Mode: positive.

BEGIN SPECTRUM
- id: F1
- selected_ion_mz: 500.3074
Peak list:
110.0666   10; 125.1010   8; 136.0736   8; 150.0786   9; 185.1608   50; 187.1058   100; 211.1390   10 C6H19N4O4+; 213.1192   7 C5H17N4O5+;
213.1564   18; 215.1005   8; 225.0871   9 C10H13N2O4+; 229.1584   9 C16H21O+; 237.9786   9; 254.1511   7; 270.1009   7 C18H12N3+; 288.1580   12;
310.1431   8; 354.2209   8 C14H32N3O7+
END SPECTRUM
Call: C23H42N5O7+; most likely C23H41N5O7 as [M+H]+. No structure assigned. A better scan would help confirm this. RT 2.9 min.

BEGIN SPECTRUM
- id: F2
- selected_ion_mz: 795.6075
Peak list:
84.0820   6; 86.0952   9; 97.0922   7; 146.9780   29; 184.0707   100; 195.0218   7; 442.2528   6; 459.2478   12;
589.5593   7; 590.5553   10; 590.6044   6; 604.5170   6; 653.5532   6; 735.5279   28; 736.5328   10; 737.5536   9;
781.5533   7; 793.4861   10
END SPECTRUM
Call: Ion formula probably C46H85NO7P+. What was isolated is the M+1 isotope of that ion. RT 12.4 min.

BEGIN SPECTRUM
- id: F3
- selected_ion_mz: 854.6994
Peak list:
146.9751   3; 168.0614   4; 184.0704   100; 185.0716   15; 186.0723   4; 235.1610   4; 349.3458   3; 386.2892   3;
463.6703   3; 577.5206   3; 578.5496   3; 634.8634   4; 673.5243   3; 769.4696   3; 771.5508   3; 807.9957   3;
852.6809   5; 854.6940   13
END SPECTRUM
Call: Ion formula probably C50H97NO7P+. RT 7.8 min.

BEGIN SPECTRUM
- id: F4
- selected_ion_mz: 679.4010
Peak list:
86.0920   7; 87.0948   6; 120.0762   25 C3H10N3O2+; 130.1054   6; 173.1236   18; 201.1211   37; 261.1601   9 C15H21N2O2+; 348.1891   100;
349.1942   23; 374.2384   6 C16H32N5O5+; 416.2537   7 C23H34N3O4+; 433.2793   6; 461.2757   30; 462.2678   8; 472.8979   6; 546.3542   8 C30H48N3O6+;
556.3581   6 C28H50N3O8+; 574.3609   8 C30H48N5O6+
END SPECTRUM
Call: Ion formula probably C33H55N6O9+. RT 4.3 min.
Structure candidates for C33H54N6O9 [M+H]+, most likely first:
- CC(C)CC(NC(=O)C(N)CO)C(=O)NC(Cc1ccccc1)C(=O)NC(CC(C)C)C(=O)NC(CC(C)C)C(=O)NC(CO)C(=O)O (in silico) (0.11)
- CCC(C)C(N)C(=O)NC(CO)C(=O)NC(Cc1ccccc1)C(=O)NC(CC(C)C)C(=O)NC(C(=O)NC(C(=O)O)C(C)C)C(C)O (in silico) (0.04)
- CCC(C)C(N)C(=O)NC(CC(C)C)C(=O)NC(Cc1ccccc1)C(=O)NC(CO)C(=O)NC(CC(C)C)C(=O)NC(CO)C(=O)O (in silico) (0.03)
- none of these (0.82)

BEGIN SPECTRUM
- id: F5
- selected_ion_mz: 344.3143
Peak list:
81.0681   8; 83.0824   6; 95.0465   5; 95.0807   9; 97.0649   7 C6H9O+; 109.0927   5; 137.1268   6; 184.2068   10 C12H26N+;
227.0920   6; 243.9232   5; 254.2780   11; 255.2861   6; 266.2826   100 C18H36N+ (loss of C2H6O3); 267.2859   14; 284.2939   57 C18H38NO+ (loss of C2H4O2); 285.2932   11;
308.2899   10; 326.3022   14 C20H40NO2+ (loss of H2O)
END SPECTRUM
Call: Ion formula probably C20H42NO3+. This spectrum alone may not be enough to confirm it. RT 7.5 min.
Structure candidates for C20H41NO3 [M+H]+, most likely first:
- N,N-bis(2-hydroxyethyl)hexadecanamide, CCCCCCCCCCCCCCCC(=O)N(CCO)CCO (0.12)
- 2-(2-hydroxyethylamino)ethyl hexadecanoate, CCCCCCCCCCCCCCCC(=O)OCCNCCO (in silico) (0.03)
- none of these (0.85)

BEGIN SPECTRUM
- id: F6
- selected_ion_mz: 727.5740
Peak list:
146.9789   41; 184.0722   53; 211.2039   9 C14H27O+; 221.1497   11; 337.2727   13; 339.2886   100; 363.2828   10; 409.3548   9;
524.4609   12; 542.4956   25; 544.5153   17; 545.4549   26; 546.5153   13; 666.4612   10; 668.4956   20 C36H72NNaO6P+ (loss of C3H9N); 669.4427   26;
670.5022   14; 727.5679   16 C39H81N2NaO6P+ precursor
END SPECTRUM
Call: Ion formula probably C39H81N2NaO6P+. This spectrum alone may not be enough to confirm it. RT 10.6 min.

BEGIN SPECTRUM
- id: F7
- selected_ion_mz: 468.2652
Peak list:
98.0546   13; 102.0499   5; 110.0529   9; 127.0821   32; 128.0671   10; 144.0623   8; 145.0927   35; 162.0726   7;
163.1046   100; 164.1046   10; 164.9158   4; 180.8914   8; 187.1053   26; 205.1158   45; 206.1211   5; 254.1461   5 C7H20N5O5+;
255.1428   4; 272.1578   5
END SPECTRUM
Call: [M+H]+ of C18H37N5O9, probably Tobramycin, NCC1OC(OC2C(N)CC(N)C(OC3OC(CO)C(O)C(N)C3O)C2O)C(N)CC1O. Likely class: Organooxygen compounds. This ion alone may not settle the call. RT 0.3 min.

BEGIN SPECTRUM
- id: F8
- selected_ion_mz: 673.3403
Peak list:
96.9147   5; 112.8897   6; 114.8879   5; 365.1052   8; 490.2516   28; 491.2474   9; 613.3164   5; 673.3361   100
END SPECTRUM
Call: Tentative formulas, best first: C33H53O14+ 0.14. Losses from the precursor: C2H4O2 to 613.3164. RT 0.3 min.

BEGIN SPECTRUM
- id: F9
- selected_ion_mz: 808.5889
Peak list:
85.0569   6; 146.9753   11; 184.0706   100; 185.0705   5; 207.9963   46 C3H8NNaO6P+; 337.2692   8 C19H38NaO3+; 361.2742   7 C23H37O3+; 362.2772   8;
375.0410   6; 472.3477   5 C24H52NNaO4P+; 605.5441   27; 606.5398   6; 619.5685   7 C40H75O4+; 625.5175   16; 626.5226   7; 627.5364   13;
749.5198   7; 808.5884   14 C44H84NNaO8P+ precursor
END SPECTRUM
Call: Ion formula probably C44H84NNaO8P+. This ion alone may not settle the call. RT 7.7 min.

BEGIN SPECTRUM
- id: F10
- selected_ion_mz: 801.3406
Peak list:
226.1209   12 C15H16NO+; 248.0860   13 C8H14N3O6+; 250.1170   44 C12H16N3O3+; 278.1107   59; 279.0900   19; 380.1951   14; 391.1968   100; 392.2064   17;
411.1500   38; 412.1554   15; 456.2313   12; 468.2237   14; 524.2300   20; 525.2316   18; 554.2499   13; 670.2910   14;
783.3344   12 C36H47N8O12+ (loss of H2O); 801.3356   19 C36H49N8O13+ precursor
END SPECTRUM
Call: C36H49N8O13+; most likely C36H48N8O13 as [M+H]+. No structure assigned. A better scan would help confirm this. RT 3.2 min.

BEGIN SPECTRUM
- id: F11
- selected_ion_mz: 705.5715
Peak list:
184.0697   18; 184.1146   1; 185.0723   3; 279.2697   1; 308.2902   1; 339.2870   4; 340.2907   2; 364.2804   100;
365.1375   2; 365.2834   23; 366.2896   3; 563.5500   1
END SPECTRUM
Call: Ion formula probably C40H78N2NaO6+. RT 7.3 min.

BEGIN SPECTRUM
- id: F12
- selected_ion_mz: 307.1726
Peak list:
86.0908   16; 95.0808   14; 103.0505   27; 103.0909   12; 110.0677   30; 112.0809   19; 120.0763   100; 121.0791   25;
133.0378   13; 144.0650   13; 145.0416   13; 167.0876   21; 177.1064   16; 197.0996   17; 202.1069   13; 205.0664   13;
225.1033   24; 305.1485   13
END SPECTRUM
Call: Fragments with one fitting formula: 144.0650 C6H10NO3+. RT 3.5 min.

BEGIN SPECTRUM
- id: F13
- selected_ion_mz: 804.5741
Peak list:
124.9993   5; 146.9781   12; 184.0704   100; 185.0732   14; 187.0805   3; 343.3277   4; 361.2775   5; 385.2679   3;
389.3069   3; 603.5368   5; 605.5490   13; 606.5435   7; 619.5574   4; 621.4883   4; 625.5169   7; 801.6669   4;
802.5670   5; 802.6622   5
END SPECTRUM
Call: Ion formula probably C43H83NO10P+. RT 8.1 min.

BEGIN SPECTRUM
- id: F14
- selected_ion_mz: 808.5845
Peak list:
86.0901   2; 146.9797   11; 184.0701   100; 185.0714   3; 207.9951   6; 337.2726   2; 361.2769   3; 604.5302   2;
605.5466   2; 625.5196   10; 626.5084   2; 627.5256   3; 669.6080   2; 749.5002   7 C41H75NaO8P+ (loss of C3H9N); 750.5037   5 C40H74NNaO8P+ (loss of C4H10); 751.5109   2;
806.5649   3; 808.5799   18 C44H84NNaO8P+ precursor
END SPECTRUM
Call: Ion formula probably C44H84NNaO8P+. Likely class: Glycerophospholipids. This ion alone may not settle the call. RT 9.6 min.

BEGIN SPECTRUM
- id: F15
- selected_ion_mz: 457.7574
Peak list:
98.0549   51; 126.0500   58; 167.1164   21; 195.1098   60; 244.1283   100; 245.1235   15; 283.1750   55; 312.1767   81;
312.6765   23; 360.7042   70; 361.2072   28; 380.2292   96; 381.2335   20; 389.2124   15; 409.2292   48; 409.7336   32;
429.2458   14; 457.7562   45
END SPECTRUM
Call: No confident match or formula. RT 2.5 min.

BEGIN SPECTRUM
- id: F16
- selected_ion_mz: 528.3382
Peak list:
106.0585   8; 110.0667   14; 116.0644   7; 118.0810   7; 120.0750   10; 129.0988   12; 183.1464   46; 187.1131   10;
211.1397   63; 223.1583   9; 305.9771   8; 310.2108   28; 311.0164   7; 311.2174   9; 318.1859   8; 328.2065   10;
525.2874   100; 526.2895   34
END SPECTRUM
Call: Ion formula C25H46N5O7+; adduct and structure open. A better scan would help confirm this. RT 3.3 min.

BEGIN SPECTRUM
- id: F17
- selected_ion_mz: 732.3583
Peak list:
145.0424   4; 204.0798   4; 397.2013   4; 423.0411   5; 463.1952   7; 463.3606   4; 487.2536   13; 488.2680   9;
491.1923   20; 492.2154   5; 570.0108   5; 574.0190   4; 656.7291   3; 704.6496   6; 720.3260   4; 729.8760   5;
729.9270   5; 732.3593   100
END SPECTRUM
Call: Tentative formulas, best first: C38H54NO13+ 0.12. RT 2.6 min.

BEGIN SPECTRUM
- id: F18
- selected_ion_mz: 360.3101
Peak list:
86.0530   7; 95.0681   8; 110.0952   10 C7H12N+; 123.0762   7; 123.1133   17; 124.1069   8; 163.0743   16; 182.1883   9 C12H24N+;
240.2626   7; 253.2709   9; 254.2792   24; 264.2677   100 C18H34N+ (loss of C2H8O4); 265.2480   19; 280.2859   6; 282.2789   67 C18H36NO+ (loss of C2H6O3); 294.2694   7;
299.0175   7; 343.3008   12
END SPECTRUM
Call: Tentatively the lipid Cer 20:0;O3 (C20H41NO4, [M+H]+). RT 6.9 min.

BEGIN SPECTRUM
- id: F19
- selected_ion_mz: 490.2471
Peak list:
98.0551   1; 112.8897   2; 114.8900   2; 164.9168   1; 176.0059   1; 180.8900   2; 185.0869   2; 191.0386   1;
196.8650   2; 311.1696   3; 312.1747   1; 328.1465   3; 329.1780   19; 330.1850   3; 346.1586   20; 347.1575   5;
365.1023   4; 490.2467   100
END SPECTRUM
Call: [M+Na]+ of C18H37N5O9, probably Tobramycin, NCC1OC(OC2C(N)CC(N)C(OC3OC(CO)C(O)C(N)C3O)C2O)C(N)CC1O. RT 0.3 min.
Structure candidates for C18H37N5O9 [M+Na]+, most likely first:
- Tobramycin, NCC1OC(OC2C(N)CC(N)C(OC3OC(CO)C(O)C(N)C3O)C2O)C(N)CC1O (0.86)
- none of these (0.14)

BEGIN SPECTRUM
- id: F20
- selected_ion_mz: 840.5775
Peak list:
113.1283   5; 141.0622   5; 146.9802   7; 178.1221   6 C11H16NO+; 184.0724   100; 217.0866   5 C13H13O3+; 337.2796   5; 371.1548   5;
385.1834   5; 653.5559   16; 654.5591   12; 655.5706   15; 656.5628   13 C42H74NO4+; 657.5775   5; 659.5907   8; 785.5544   6;
836.6122   11; 838.6290   10
END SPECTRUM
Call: Tentatively the lipid PS 40:4 (C46H82NO10P, [M+H]+). A better scan would help confirm this. RT 8.7 min.

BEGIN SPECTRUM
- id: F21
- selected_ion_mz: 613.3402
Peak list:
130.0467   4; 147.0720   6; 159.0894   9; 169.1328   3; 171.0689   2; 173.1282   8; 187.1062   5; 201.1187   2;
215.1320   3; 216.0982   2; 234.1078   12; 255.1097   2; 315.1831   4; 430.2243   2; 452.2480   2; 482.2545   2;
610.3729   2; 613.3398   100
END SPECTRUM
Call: Ion formula probably C26H54NaO14+. This ion alone may not settle the call. RT 3.4 min.

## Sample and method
Species: Homo sapiens
MS platform: maXis
Preparation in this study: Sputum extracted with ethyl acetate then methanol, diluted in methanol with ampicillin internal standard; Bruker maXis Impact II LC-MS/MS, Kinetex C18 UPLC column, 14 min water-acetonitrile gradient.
Run details: method: Bruker maXis Impact II, C18 reversed-phase LC-MS/MS; extract: ethyl acetate and methanol; clinical group: cystic fibrosis; material: sputum
Project: Longitudinal CF Sputum Samples
